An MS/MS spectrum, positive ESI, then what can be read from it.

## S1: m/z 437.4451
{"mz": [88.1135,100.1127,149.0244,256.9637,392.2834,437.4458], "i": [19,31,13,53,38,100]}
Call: Ion formula probably C28H57N2O+. A better scan would help confirm this. It comes off at 263 s.

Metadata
Organism or sample type: Rattus norvegicus
Study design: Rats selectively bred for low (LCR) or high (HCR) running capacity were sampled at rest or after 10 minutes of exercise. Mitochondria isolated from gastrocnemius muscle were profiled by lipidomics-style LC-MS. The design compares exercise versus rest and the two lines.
Run type: standard
Method: positive mode
Material: lipid standards
Project: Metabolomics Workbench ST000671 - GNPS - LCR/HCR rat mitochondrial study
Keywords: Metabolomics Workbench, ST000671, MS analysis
